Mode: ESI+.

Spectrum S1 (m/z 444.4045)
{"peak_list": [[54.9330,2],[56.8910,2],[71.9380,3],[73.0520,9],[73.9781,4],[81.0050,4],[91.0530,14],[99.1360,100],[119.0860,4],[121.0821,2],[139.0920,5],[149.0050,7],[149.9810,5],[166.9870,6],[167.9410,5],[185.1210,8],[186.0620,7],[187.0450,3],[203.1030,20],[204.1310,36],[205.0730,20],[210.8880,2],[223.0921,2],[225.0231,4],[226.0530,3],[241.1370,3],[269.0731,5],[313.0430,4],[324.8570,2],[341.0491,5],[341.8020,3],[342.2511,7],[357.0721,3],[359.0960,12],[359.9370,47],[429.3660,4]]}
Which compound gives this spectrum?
Ion formula probably C26H54NO4+. Some main peaks are unassigned, so the spectrum may be mixed. Retention 2402 s.

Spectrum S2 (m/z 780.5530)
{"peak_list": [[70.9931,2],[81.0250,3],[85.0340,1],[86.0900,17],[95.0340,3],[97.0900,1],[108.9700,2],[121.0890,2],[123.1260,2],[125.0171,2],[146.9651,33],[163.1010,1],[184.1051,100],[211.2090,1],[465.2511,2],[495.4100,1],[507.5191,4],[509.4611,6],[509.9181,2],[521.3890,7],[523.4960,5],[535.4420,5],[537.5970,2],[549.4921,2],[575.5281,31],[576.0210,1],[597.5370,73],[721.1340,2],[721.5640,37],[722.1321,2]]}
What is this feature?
Ion formula probably C42H80NNaO8P+. This ion alone may not settle the call. Retention 2402 s.

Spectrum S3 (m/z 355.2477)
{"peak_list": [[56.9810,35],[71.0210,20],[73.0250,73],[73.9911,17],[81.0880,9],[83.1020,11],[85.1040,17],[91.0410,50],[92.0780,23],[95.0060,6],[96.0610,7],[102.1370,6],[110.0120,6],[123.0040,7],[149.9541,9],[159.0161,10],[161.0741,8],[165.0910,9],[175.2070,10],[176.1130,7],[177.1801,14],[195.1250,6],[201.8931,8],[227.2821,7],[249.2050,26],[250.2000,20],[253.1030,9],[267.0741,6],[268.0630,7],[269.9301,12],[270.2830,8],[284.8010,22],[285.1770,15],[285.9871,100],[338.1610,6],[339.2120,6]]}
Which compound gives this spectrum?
Ion formula probably C20H35O5+. Some main peaks are unassigned, so the spectrum may be mixed. Retention 2402 s.

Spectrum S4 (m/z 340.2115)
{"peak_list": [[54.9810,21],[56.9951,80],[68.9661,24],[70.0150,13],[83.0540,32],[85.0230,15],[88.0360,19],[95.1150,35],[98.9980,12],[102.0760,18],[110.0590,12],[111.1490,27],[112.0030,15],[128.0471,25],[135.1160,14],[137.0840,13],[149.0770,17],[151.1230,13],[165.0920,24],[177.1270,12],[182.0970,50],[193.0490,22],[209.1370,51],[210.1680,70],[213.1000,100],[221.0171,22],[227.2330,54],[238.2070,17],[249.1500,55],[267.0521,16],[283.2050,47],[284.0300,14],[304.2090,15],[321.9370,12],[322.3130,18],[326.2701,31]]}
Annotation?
Ion formula probably C18H30NO5+. Retention 2402 s.

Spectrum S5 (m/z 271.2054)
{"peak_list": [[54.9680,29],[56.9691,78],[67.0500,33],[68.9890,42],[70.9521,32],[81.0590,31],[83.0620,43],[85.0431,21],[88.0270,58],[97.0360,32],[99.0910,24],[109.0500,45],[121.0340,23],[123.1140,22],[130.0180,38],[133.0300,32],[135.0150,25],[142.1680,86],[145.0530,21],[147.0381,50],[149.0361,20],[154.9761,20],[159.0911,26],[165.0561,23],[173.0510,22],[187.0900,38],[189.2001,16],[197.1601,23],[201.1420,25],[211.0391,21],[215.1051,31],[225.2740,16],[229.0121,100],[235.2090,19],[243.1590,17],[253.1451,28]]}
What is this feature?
No confident formula. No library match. Retention 2402 s.

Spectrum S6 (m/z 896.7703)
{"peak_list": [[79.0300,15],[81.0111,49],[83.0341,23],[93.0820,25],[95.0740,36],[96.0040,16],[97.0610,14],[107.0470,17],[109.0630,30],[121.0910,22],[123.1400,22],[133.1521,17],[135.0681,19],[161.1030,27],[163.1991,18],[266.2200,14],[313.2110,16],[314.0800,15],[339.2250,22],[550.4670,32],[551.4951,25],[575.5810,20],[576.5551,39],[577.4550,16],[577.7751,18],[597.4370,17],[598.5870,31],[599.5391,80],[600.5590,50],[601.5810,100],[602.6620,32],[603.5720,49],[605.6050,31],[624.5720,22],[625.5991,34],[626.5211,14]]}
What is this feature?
Ion formula probably C57H102NO6+. Retention 2403 s.

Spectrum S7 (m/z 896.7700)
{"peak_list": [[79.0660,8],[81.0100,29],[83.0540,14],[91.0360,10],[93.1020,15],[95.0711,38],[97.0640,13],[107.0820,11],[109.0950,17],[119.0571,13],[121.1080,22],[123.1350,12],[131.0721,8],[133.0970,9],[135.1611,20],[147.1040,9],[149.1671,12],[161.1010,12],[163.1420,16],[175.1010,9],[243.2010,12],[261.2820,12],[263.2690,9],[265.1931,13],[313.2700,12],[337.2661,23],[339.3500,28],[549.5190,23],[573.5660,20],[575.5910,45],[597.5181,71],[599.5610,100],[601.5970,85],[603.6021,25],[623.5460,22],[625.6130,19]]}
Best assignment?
Ion formula probably C57H102NO6+. Retention 2401 s.

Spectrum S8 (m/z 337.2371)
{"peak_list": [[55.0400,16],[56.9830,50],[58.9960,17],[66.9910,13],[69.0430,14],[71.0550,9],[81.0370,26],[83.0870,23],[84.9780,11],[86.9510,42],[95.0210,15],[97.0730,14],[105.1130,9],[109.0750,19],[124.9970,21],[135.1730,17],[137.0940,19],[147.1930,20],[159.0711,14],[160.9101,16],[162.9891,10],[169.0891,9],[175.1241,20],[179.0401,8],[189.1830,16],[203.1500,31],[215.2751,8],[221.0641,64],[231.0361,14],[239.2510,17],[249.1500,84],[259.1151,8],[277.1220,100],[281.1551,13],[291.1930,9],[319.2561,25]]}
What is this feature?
Ion formula probably C20H33O4+. Some main peaks are unassigned, so the spectrum may be mixed. Retention 2401 s.

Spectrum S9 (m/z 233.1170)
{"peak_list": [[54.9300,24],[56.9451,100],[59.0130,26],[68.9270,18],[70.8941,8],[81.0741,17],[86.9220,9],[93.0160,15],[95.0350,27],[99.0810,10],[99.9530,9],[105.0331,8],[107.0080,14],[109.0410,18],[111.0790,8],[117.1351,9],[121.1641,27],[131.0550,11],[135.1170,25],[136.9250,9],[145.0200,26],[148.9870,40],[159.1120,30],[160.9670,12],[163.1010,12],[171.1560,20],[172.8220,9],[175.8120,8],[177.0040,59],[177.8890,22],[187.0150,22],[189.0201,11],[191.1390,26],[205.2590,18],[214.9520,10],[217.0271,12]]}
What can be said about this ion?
Ion formula probably C14H17O3+. Some main peaks are unassigned, so the spectrum may be mixed. Retention 2401 s.

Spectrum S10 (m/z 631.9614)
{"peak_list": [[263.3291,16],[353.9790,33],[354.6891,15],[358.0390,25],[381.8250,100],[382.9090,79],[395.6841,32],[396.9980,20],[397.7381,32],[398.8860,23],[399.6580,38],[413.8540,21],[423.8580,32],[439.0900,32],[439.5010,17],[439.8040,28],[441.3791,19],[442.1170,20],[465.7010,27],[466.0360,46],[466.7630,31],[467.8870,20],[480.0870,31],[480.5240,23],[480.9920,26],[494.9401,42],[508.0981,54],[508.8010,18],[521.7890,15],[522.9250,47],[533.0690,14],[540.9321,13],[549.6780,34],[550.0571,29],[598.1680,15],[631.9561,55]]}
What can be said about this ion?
Reads as inorganic or metal-containing ion. Retention 2401 s.

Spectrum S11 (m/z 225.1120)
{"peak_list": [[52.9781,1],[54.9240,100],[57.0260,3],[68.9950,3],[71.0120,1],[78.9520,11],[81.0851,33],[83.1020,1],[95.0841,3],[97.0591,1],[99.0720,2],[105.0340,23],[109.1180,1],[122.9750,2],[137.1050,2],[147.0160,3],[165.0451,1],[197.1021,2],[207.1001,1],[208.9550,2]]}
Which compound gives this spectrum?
The ion is C12H17O4+. A better scan would help confirm this. Some main peaks are unassigned, so the spectrum may be mixed. Retention 2403 s.

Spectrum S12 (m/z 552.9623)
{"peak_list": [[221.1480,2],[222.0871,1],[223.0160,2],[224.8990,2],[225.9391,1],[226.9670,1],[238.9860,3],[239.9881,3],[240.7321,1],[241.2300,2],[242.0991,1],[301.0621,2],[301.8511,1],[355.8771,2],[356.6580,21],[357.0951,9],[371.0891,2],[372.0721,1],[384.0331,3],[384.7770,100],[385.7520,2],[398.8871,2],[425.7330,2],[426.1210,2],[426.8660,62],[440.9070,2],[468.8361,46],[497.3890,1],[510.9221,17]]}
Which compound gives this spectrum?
Reads as inorganic or metal-containing ion. Retention 2401 s.

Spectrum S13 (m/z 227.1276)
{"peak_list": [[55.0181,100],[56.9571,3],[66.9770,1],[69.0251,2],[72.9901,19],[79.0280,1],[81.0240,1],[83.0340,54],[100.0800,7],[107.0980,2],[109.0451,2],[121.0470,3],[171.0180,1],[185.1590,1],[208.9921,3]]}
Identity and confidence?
Ion C12H19O4+, likely [M+H]+ of C12H18O4; structure open. A better scan would help confirm this. Retention 2403 s.
Candidates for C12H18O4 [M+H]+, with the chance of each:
  1,6-Bis(acryloyloxy)hexane, C=CC(=O)OCCCCCCOC(=O)C=C, p=44%
  (3-methyl-5-prop-2-enoyloxypentyl) prop-2-enoate, C=CC(=O)OCCC(C)CCOC(=O)C=C, p=7%
  2-prop-2-enoyloxyhexyl prop-2-enoate, C=CC(=O)OCC(CCCC)OC(=O)C=C, p=4%
  5-prop-2-enoyloxyhexyl prop-2-enoate, C=CC(=O)OCCCCC(C)OC(=O)C=C, p=4%
  not listed, p=41%
Peak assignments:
  55.0181 = C3H3O+

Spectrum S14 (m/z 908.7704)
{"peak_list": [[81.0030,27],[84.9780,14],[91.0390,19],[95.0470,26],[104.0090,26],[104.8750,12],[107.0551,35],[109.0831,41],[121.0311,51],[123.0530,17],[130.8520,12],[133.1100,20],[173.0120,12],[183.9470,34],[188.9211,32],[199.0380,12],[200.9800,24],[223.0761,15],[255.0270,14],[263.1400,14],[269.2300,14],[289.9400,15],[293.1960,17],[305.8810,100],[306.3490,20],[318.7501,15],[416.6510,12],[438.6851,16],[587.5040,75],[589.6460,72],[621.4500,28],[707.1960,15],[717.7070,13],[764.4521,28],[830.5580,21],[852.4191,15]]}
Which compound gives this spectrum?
The ion is C58H102NO6+. Some main peaks are unassigned, so the spectrum may be mixed. Retention 2401 s.

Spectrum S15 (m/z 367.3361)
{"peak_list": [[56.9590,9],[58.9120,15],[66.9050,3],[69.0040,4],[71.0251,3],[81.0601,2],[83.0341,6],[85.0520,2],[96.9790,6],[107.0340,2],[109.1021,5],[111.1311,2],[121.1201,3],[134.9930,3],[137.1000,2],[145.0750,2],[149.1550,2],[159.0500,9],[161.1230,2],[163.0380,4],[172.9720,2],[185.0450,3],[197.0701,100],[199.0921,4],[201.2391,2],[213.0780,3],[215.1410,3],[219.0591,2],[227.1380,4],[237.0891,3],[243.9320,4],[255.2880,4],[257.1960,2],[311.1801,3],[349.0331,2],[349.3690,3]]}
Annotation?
Ion formula probably C27H43+. Possibly formed in the source. Some main peaks are unassigned, so the spectrum may be mixed. Retention 2404 s.

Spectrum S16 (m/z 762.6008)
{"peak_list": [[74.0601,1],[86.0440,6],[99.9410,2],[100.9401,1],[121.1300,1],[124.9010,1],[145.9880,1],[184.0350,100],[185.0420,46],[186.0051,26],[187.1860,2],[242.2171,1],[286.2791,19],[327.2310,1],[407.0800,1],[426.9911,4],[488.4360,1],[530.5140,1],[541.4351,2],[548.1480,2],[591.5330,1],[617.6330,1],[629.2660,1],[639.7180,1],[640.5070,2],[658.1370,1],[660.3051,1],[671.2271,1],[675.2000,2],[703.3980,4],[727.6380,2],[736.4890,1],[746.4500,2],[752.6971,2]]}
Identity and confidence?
Ion formula probably C42H85NO8P+. Retention 2403 s.

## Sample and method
Source: Homo sapiens
Instrument: Orbitrap Eclipse
Preparation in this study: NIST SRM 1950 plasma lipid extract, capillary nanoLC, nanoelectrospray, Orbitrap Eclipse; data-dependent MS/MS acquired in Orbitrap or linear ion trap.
Method: MS/MS in quadrupole linear ion trap
Material: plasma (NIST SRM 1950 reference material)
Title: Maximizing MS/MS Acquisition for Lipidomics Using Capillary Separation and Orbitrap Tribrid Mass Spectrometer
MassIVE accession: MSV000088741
